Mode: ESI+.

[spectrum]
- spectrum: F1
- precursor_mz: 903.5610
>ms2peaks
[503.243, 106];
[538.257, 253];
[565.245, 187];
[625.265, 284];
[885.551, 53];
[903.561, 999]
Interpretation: [M+H]+ of C55H74N4O7; a weak lead is C=Cc1c(C)c2cc3nc(c4c5nc(cc6[nH]c(cc1[nH]2)c(C)c6CC)C(C)=C5C(=O)OC4(O)C(=O)OC)C(CCC(=O)OCC=C(C)CCCC(C)CCCC(C)CCCC(C)C)C3C or something close to it. Class: Tetrapyrroles and derivatives. Estimated probability 0.63. RT 1382 s.
Ranked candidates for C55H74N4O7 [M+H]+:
- C=Cc1c(C)c2cc3nc(c4c5nc(cc6[nH]c(cc1[nH]2)c(C)c6CC)C(C)=C5C(=O)OC4(O)C(=O)OC)C(CCC(=O)OCC=C(C)CCCC(C)CCCC(C)CCCC(C)C)C3C: 0.63
- none of these: 0.37
Peaks:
- 565.245 C33H33N4O5+
- 625.265 C35H37N4O7+
- 885.551 C55H73N4O6+ (loss of H2O)
- 903.561 C55H75N4O7+ precursor

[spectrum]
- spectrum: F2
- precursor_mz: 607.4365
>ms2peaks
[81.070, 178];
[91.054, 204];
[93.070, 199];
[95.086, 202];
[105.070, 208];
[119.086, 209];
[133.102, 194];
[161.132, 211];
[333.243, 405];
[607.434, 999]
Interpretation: Tentative composition C39H59O5+. RT 1104 s.
Peaks:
- 81.070 C6H9+
- 91.054 C7H7+
- 93.070 C7H9+
- 95.086 C7H11+
- 105.070 C8H9+
- 119.086 C9H11+
- 133.102 C10H13+
- 161.132 C12H17+
- 333.243 C21H33O3+
- 607.434 C39H59O5+ precursor

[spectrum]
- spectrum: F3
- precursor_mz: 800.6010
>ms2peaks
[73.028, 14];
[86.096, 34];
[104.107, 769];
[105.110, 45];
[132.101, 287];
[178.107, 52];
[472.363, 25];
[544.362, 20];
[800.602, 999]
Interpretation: Tentative composition C48H82NO8+. RT 1246 s.
Peaks:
- 86.096 C5H12N+
- 104.107 C5H14NO+
- 132.101 C6H14NO2+
- 178.107 C7H16NO4+
- 800.602 C48H82NO8+ precursor

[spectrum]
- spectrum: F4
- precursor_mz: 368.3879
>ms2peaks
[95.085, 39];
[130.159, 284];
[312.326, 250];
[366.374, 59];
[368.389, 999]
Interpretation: Ion C24H50NO+, likely [M+H]+ of C24H49NO; structure open. Estimated probability 0.72. RT 1244 s.
Ranked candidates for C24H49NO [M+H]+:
- N,N-dibutylhexadecanamide, CCCCCCCCCCCCCCCC(=O)N(CCCC)CCCC: 0.14
- none of these: 0.86
Peaks:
- 95.085 C7H11+
- 130.159 C8H20N+
- 312.326 C20H42NO+ (loss of C4H8)
- 368.389 C24H50NO+ precursor

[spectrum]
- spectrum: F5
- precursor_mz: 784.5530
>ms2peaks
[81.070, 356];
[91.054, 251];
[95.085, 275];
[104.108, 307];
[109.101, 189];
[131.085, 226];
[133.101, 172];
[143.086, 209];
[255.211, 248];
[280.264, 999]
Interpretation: Fragments with one fitting formula: 143.086 C11H11+, 133.101 C10H13+, 131.085 C10H11+, 109.101 C8H13+, 104.108 C5H14NO+, 95.085 C7H11+, 91.054 C7H7+, 81.070 C6H9+. Commonly read as 104.108 (choline), 91.054 (benzyl or tropylium), though other structures fit. No confident formula. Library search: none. RT 1071 s.

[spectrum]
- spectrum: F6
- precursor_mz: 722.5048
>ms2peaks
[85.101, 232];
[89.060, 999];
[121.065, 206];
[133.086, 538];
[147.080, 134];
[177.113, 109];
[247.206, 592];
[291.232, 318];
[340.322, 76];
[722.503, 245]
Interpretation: [M+NH4]+ of C37H68O12; a weak lead is CCCCCCCCCc1ccc(OCCOCCOCCOCCOCCOCCOCCOCCOCCOCCOCCO)cc1 or something close to it. Estimated probability 0.52. RT 811 s.
Ranked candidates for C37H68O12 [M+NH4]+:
- CCCCCCCCCc1ccc(OCCOCCOCCOCCOCCOCCOCCOCCOCCOCCOCCO)cc1: 0.37
- CCCCCCC(C)(C)c1ccc(OCCOCCOCCOCCOCCOCCOCCOCCOCCOCCOCCO)cc1: 0.11
- CCC(C)CCC(CC)c1ccc(OCCOCCOCCOCCOCCOCCOCCOCCOCCOCCOCCO)cc1: 0.06
- none of these: 0.46
Peaks:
- 85.101 C6H13+
- 89.060 C4H9O2+
- 121.065 C8H9O+
- 133.086 C6H13O3+
- 147.080 C10H11O+
- 247.206 C17H27O+
- 291.232 C19H31O2+
- 340.322 C21H42NO2+
- 722.503 C37H72NO12+ precursor

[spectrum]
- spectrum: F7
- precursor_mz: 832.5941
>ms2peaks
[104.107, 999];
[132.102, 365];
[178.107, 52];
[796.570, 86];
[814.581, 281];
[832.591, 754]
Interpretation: Precursor loses H2O to 814.581. Fragments with one fitting formula: 104.107 C5H14NO+. Commonly read as 104.107 (choline), though other structures fit. No confident formula. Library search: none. RT 1011 s.

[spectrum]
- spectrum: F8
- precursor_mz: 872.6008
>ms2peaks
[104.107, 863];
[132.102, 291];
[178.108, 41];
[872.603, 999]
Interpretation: Tentative composition C54H82NO8+. RT 1221 s.
Peaks:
- 104.107 C5H14NO+
- 132.102 C6H14NO2+
- 178.108 C7H16NO4+
- 872.603 C54H82NO8+ precursor

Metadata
Sample origin: Symbiodiniaceae
MS platform: impact II
Preparation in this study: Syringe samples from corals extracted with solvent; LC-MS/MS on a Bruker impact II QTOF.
Material: cultured algae
Title: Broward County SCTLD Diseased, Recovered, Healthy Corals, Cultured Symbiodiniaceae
Keywords: Stony Coral Tissue Loss Disease, Montastraea cavernosa, Cultured Symbiodiniaceae, Field Corals, Corals, Broward County
